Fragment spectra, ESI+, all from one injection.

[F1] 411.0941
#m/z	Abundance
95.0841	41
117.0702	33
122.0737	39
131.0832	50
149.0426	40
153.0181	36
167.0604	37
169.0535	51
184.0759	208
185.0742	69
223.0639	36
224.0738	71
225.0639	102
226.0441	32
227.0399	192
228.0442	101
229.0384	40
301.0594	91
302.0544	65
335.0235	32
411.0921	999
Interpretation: By mass alone: 167.0604 C11H7N2+, 117.0702 C9H9+. Eluted at 382 s.

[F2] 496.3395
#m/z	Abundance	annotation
95.0876	69
104.1060	39
109.0599	35
155.0080	60
163.1475	37
184.0115	37
184.0726	999	C5H15NO4P+
185.0775	54
209.0833	46
355.3232	203
356.3245	100
478.3281	40	C24H49NO6P+ loss of H2O
496.3359	48	precursor
Interpretation: Ion formula C24H51NO7P+; adduct and structure open. Class: Glycerophospholipids. A better scan would help confirm this. (p = 0.97). Eluted at 386 s.

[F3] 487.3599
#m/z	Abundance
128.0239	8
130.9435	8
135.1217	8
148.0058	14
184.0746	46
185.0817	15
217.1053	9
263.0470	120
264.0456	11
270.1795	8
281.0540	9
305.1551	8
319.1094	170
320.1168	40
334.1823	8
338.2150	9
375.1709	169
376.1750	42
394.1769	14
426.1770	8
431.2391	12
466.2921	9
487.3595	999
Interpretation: Tentative composition C25H52NaO7+. This ion alone may not settle the call. Eluted at 410 s.

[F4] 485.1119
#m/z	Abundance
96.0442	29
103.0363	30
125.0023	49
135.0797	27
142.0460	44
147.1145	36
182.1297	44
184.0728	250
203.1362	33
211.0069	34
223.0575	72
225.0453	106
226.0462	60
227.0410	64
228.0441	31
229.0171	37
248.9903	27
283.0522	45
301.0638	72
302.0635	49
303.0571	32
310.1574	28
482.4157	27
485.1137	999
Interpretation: By mass alone: 135.0797 C9H11O+, 96.0442 C5H6NO+. Eluted at 420 s.

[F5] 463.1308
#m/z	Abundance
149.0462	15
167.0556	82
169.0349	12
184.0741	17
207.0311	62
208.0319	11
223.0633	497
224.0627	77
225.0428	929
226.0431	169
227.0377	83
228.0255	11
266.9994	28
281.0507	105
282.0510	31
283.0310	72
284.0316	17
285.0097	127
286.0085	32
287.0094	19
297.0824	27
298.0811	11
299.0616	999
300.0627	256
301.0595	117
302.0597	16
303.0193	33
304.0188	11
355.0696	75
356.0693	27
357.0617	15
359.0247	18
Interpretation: By mass alone: 167.0556 C6H7N4O2+. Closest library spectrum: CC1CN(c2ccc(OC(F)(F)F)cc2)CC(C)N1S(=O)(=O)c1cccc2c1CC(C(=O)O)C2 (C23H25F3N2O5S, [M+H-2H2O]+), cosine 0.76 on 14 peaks; too weak to name it. Eluted at 421 s.

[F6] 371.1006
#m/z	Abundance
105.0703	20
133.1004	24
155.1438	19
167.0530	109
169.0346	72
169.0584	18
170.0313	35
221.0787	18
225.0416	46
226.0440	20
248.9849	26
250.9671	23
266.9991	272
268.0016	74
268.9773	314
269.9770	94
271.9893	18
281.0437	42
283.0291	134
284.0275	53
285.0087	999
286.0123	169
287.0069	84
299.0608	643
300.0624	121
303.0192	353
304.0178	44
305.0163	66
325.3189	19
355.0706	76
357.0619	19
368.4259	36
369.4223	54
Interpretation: Reads as siloxane background ion. (p = 0.95). Eluted at 457 s.

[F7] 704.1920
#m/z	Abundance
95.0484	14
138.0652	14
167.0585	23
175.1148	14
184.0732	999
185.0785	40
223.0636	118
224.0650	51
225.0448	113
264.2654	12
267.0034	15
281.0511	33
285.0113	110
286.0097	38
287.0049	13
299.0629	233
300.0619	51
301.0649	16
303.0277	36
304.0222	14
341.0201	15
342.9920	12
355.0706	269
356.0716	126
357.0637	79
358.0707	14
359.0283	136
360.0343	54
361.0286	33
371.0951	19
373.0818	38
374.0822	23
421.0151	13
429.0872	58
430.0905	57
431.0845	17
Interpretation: Reads as siloxane background ion. (p = 0.95). Eluted at 471 s.

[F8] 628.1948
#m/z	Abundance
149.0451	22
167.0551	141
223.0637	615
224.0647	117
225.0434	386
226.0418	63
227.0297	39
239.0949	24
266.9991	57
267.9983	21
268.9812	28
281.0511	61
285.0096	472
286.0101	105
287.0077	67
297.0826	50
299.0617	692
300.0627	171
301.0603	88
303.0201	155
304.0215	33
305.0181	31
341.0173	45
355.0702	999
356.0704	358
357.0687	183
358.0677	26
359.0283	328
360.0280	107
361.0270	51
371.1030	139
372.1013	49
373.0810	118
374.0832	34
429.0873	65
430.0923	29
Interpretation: Reads as siloxane background ion. (p = 0.95). Eluted at 486 s.

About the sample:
Organism listed for the study: Chordata
MS platform: maXis
Health: no disease reported
Method: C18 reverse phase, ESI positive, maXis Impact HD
Extract: methanol (100%)
Material: feces (bile acid extract)
Animal group: birds
Data set: TEST Bile Acids
Tags: Bile Acids
Repository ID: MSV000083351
